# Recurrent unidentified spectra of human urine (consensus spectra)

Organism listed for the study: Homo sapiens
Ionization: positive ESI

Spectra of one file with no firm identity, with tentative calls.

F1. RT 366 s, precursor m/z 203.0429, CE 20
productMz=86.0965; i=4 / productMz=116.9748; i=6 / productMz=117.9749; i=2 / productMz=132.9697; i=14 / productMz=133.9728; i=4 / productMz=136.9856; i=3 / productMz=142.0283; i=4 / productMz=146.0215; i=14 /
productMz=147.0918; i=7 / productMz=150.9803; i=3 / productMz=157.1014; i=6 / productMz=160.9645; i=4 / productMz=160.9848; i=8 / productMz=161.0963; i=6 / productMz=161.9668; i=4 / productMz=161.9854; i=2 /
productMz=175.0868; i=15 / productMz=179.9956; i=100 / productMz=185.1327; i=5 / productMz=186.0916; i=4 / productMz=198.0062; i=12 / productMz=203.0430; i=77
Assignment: No confident formula. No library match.

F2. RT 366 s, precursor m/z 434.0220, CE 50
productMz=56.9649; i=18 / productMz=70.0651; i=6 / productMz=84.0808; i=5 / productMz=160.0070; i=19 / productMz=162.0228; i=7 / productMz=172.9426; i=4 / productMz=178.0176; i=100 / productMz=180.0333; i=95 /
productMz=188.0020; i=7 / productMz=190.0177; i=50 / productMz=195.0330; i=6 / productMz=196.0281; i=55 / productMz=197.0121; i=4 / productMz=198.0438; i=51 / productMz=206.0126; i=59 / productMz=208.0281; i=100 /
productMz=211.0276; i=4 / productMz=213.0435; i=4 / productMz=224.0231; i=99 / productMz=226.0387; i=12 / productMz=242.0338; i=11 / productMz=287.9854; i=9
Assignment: Fragments with one fitting formula: 70.0651 C4H8N+. Formula candidates: C15H16NO10S2+, score 0.09. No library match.

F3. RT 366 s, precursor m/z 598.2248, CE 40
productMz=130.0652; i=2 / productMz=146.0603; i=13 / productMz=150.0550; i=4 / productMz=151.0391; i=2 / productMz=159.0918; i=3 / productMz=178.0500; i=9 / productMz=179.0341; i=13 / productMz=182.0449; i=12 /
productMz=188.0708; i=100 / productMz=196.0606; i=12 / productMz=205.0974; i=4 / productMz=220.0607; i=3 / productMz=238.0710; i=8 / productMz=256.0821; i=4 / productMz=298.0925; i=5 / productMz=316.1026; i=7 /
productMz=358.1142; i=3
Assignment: Tentative composition C28H33FN7O5S+.
Peak assignments: m/z 146.0603 C9H8NO+; m/z 205.0974 C11H13N2O2+

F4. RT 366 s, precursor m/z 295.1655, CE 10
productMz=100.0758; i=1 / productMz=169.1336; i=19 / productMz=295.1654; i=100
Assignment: C15H23N2O4+; most likely C15H22N2O4 as [M+H]+. No structure assigned. A better scan would help confirm this.
Peak assignments: m/z 100.0758 C5H10NO+; m/z 169.1336 C9H17N2O+; m/z 295.1654 C15H23N2O4+ (precursor)

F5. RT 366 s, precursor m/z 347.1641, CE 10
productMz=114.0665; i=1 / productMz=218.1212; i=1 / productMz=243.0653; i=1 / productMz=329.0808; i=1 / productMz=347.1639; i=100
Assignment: Tentative composition C15H27N2O5S+. A better scan would help confirm this.

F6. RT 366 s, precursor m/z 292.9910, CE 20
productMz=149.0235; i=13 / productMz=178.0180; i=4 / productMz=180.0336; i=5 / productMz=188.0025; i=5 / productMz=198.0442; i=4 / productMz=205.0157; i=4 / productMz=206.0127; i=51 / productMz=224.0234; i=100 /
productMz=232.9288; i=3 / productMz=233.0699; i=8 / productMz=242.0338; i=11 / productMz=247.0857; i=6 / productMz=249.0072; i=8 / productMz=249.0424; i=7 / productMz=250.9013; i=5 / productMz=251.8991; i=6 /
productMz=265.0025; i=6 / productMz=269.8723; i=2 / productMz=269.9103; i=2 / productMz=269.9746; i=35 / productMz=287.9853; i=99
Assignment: Likely metal adduct ion.

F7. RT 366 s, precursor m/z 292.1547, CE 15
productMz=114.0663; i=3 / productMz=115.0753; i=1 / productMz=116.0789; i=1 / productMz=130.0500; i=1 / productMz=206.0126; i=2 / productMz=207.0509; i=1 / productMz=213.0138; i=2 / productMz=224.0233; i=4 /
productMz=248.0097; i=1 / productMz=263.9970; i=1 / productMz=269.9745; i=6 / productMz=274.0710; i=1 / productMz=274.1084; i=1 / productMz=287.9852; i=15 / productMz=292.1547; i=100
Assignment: Tentative composition C16H22NO4+. A better scan would help confirm this.

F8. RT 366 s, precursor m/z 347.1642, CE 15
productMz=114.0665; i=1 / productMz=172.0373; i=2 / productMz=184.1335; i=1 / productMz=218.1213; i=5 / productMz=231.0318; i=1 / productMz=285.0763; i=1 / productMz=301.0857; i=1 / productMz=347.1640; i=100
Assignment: C15H27N2O5S+; most likely C15H26N2O5S as [M+H]+. No structure assigned. A better scan would help confirm this.
Peak assignments: m/z 172.0373 C7H8O5+•; m/z 184.1335 C10H18NO2+; m/z 218.1213 C10H20NO2S+; m/z 231.0318 C9H11O5S+; m/z 347.1640 C15H27N2O5S+ (precursor)

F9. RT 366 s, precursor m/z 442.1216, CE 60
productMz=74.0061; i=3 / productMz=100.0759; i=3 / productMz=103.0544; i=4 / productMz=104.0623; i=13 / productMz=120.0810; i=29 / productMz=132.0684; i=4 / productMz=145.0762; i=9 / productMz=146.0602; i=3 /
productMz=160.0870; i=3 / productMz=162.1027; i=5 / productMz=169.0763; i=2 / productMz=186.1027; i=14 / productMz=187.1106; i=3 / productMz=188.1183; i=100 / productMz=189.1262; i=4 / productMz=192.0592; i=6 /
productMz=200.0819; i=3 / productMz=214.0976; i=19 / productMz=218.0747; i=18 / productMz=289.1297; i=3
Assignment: Formula candidates: C17H24N5O5S2+, score 0.60. Top candidate: [M+H]+ of C17H23N5O5S2. Under C17H24N5O5S2+: fragments: 218.0747 C11H12N3S+, 192.0592 C9H10N3S+, 188.1183 C11H14N3+, 186.1027 C11H12N3+, 162.1027 C9H12N3+, 145.0762 C9H9N2+, 120.0810 C8H10N+, 103.0544 C8H7+. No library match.

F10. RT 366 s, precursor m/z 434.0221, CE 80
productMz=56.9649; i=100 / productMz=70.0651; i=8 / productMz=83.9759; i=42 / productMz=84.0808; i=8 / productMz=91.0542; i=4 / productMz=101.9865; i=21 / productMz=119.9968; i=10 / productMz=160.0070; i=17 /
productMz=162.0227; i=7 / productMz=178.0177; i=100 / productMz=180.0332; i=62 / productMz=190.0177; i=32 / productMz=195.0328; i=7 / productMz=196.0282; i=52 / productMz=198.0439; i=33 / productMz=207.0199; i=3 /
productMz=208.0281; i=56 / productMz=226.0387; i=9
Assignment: Fragments with one fitting formula: 84.0808 C5H10N+, 70.0651 C4H8N+. No confident formula. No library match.

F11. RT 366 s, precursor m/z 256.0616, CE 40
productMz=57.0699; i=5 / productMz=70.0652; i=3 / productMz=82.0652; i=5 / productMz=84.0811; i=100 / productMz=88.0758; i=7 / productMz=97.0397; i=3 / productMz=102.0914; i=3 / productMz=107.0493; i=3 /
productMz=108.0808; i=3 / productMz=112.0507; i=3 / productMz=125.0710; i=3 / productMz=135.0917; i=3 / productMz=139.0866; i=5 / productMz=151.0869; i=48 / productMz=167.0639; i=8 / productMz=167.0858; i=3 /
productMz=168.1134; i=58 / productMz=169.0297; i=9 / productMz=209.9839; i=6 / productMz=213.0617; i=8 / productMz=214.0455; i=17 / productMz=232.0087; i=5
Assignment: Fragments with one fitting formula: 151.0869 C8H11N2O+, 88.0758 C4H10NO+. No confident formula. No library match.

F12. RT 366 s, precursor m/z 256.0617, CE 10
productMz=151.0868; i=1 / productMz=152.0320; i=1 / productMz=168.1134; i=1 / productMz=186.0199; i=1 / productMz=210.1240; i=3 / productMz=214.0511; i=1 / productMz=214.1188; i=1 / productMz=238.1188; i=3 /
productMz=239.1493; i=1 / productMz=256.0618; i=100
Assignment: Mass differences fit C2H2O to 214.0511. Fragments with one fitting formula: 151.0868 C8H11N2O+. No confident formula. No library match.

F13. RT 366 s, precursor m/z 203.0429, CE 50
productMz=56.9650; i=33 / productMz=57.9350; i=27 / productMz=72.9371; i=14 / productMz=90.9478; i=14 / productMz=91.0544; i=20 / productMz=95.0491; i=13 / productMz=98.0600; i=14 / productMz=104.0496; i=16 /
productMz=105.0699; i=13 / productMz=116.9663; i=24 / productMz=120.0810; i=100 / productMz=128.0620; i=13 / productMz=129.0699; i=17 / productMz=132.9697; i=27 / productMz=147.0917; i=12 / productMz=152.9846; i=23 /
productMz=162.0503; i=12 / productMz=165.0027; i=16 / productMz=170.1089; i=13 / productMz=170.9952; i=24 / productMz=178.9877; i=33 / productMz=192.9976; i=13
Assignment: Fragments with one fitting formula: 104.0496 C7H6N+, 95.0491 C6H7O+. No confident formula. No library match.

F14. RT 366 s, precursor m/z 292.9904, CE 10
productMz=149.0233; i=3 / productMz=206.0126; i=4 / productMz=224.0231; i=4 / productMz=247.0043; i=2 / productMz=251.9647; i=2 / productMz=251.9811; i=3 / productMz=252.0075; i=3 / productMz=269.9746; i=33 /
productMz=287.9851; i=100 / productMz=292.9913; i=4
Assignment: Likely inorganic or metal-containing ion.

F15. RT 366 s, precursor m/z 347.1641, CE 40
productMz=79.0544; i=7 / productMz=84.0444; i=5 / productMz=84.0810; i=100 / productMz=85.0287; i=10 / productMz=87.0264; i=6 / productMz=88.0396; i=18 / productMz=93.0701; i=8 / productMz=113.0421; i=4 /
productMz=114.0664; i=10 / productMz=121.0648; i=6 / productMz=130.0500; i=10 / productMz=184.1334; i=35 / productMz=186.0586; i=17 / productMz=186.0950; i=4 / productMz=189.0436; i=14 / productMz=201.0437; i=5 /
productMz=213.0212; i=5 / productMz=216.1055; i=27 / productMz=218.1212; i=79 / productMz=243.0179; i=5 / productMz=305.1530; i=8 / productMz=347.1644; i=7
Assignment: C15H27N2O5S+; most likely C15H26N2O5S as [M+H]+. No structure assigned. Likely class: Carboxylic acids and derivatives.
Peak assignments: m/z 79.0544 C6H7+; m/z 84.0444 C4H6NO+; m/z 84.0810 C5H10N+; m/z 85.0287 C4H5O2+; m/z 87.0264 C4H7S+; m/z 88.0396 C3H6NO2+; m/z 93.0701 C7H9+; m/z 113.0421 C6H9S+; m/z 121.0648 C8H9O+; m/z 130.0500 C5H8NO3+; m/z 184.1334 C10H18NO2+; m/z 186.0586 C8H12NO2S+; m/z 186.0950 C9H16NOS+; m/z 216.1055 C10H18NO2S+; m/z 218.1212 C10H20NO2S+; m/z 305.1530 C13H25N2O4S+; m/z 347.1644 C15H27N2O5S+ (precursor)

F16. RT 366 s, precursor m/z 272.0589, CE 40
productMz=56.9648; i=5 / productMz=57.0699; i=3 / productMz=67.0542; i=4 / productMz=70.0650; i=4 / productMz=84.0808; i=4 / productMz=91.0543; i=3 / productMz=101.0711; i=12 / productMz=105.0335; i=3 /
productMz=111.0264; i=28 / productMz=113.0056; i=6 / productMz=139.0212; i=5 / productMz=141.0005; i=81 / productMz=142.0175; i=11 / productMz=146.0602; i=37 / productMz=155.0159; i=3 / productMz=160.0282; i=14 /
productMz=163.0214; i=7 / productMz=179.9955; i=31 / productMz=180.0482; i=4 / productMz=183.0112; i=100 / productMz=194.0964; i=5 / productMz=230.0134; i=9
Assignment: C11H14NO5S+; most likely C11H13NO5S as [M+H]+. No structure assigned.
Peak assignments: m/z 70.0650 C4H8N+; m/z 111.0264 C6H7S+; m/z 113.0056 C5H5OS+; m/z 139.0212 C7H7OS+; m/z 141.0005 C6H5O2S+; m/z 142.0175 C2H8NO4S+; m/z 146.0602 C9H8NO+; m/z 163.0214 C9H7OS+; m/z 179.9955 C4H6NO5S+; m/z 183.0112 C8H7O3S+

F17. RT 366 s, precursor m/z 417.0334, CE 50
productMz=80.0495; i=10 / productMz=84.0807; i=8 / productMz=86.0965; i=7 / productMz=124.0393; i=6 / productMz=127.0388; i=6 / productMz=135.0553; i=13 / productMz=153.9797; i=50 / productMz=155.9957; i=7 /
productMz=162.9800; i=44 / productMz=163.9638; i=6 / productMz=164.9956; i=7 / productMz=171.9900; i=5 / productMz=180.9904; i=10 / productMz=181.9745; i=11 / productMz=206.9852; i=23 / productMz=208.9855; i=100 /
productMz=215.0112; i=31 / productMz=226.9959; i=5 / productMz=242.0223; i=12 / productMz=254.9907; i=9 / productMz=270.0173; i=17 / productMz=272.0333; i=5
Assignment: Fragments with one fitting formula: 127.0388 C6H7O3+, 124.0393 C6H6NO2+, 86.0965 C5H12N+, 84.0807 C5H10N+, 80.0495 C5H6N+. Formula candidates: C11H16N4NaO8P2+, score 0.33. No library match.

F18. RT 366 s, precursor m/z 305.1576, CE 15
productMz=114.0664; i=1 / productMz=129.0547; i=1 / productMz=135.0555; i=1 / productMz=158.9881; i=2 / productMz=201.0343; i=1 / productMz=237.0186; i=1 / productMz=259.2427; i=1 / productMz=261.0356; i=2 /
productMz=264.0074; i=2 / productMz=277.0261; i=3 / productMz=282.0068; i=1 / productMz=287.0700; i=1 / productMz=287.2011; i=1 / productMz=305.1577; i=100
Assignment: Tentative composition C12H26NaO7+. A better scan would help confirm this.

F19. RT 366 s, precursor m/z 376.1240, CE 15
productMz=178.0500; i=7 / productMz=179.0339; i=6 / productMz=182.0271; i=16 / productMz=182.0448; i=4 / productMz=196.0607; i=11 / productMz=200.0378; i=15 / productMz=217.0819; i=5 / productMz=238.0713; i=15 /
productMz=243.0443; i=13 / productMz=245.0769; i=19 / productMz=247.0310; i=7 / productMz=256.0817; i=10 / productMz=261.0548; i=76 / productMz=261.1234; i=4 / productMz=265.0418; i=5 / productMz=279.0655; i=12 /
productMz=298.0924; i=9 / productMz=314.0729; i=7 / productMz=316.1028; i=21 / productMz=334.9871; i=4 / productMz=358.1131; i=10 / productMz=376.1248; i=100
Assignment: Tentative composition C15H22NO10+. A better scan would help confirm this.

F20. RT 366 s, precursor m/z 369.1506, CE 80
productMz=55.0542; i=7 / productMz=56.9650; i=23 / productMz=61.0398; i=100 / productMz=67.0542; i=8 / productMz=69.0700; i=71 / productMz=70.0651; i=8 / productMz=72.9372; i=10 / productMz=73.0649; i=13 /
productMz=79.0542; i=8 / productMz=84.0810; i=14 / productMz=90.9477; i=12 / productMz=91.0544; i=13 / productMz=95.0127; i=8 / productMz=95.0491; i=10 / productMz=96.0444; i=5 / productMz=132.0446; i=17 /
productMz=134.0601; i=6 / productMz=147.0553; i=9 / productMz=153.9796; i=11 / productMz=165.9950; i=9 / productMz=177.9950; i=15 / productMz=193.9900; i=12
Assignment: Fragments with one fitting formula: 95.0491 C6H7O+, 95.0127 C5H3O2+, 91.0544 C7H7+, 84.0810 C5H10N+, 79.0542 C6H7+, 73.0649 C4H9O+, 70.0651 C4H8N+, 69.0700 C5H9+, 67.0542 C5H7+, 55.0542 C4H7+. Formula candidates: C13H25N2O10+, score 0.35. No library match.

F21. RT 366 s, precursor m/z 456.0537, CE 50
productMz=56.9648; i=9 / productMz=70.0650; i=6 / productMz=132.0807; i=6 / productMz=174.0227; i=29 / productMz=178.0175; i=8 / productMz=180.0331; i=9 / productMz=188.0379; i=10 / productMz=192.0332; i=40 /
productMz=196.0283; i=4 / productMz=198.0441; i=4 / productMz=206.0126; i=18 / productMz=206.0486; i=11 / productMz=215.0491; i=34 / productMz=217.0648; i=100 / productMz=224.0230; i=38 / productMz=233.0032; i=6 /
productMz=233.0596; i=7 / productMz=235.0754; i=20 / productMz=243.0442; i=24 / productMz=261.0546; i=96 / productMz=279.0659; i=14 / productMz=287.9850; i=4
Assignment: Fragments with one fitting formula: 132.0807 C9H10N+, 70.0650 C4H8N+. Formula candidates: C25H14NO6S+, score 0.10. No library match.

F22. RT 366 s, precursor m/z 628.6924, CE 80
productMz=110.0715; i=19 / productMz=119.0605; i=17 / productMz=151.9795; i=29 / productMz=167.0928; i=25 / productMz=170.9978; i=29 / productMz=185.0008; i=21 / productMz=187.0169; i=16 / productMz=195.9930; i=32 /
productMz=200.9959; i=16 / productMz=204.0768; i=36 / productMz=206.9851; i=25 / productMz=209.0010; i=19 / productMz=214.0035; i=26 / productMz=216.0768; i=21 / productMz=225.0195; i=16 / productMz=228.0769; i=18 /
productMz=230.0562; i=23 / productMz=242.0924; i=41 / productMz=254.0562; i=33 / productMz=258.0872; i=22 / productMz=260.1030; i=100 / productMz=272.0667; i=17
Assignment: Fragments with one fitting formula: 167.0928 C7H11N4O+, 119.0605 C7H7N2+, 110.0715 C5H8N3+. Commonly read as 110.0715 (histidine immonium), though other structures fit. No confident formula. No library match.
